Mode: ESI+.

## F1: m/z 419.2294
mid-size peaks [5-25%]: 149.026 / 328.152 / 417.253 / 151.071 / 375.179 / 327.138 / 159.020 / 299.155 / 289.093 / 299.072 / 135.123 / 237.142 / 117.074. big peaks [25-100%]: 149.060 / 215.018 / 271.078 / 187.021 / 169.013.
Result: Likely formula C20H34O9 ([M+H]+, ion C20H35O9+). Likely class: Carboxylic acids and derivatives. This scan alone may not settle the call. Eluted at 5.5 min.
Assigned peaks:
- 289.093: C12H17O8+ loss of C8H18O
- 215.018: C8H7O7+
- 169.013: C7H5O5+
- 149.060: C9H9O2+

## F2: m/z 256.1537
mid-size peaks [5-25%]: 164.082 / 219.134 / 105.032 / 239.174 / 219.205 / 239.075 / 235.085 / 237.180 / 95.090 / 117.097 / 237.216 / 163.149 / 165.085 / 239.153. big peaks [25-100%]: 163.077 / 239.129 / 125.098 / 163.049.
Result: Tentative composition C13H22NO4+. Eluted at 4.7 min.

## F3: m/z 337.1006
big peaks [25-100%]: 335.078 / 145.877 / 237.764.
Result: Composition C18H18NaO5+; not identified further. This ion alone may not settle the call. Eluted at 1.3 min.

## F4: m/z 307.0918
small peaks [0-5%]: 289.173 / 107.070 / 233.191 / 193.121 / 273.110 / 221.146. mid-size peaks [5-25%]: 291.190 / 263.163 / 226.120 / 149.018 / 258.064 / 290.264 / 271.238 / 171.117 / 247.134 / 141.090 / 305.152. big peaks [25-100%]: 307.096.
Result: Tentative composition C17H16NaO4+. This ion alone may not settle the call. Eluted at 5.0 min.

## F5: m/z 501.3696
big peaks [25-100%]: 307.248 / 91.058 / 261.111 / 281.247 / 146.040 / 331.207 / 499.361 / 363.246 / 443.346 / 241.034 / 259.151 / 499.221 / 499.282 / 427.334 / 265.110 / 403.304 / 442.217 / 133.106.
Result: Ranked ion formulas (unconfirmed): C27H53N2O4S+ 0.11. Eluted at 7.3 min.

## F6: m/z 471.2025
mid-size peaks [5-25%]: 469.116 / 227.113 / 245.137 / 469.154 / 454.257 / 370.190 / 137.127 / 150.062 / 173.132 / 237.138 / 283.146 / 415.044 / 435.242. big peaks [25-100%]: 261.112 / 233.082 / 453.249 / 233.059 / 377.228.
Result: Tentative composition C24H32NaO8+. This scan alone may not settle the call. Eluted at 4.7 min.

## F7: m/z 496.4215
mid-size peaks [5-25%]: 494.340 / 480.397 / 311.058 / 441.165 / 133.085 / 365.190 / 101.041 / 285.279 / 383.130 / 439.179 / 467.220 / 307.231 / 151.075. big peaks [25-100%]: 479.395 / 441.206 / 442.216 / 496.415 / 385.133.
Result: Tentative composition C26H58NO7+. This scan alone may not settle the call. Some main peaks are unassigned, so the spectrum may be mixed. Eluted at 7.3 min.

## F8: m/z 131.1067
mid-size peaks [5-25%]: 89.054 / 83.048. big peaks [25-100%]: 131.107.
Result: Composition C7H15O2+; not identified further. This scan alone may not settle the call. Eluted at 4.1 min.

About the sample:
Organism: Homo sapiens
Instrument: maXis
Study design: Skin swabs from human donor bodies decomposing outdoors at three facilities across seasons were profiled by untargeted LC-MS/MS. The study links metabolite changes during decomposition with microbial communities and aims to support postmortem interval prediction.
Extract: 80% methanol
Clinical group: deceased
Treatment: decomposition of donor body outdoors
Material: skin swab
Method: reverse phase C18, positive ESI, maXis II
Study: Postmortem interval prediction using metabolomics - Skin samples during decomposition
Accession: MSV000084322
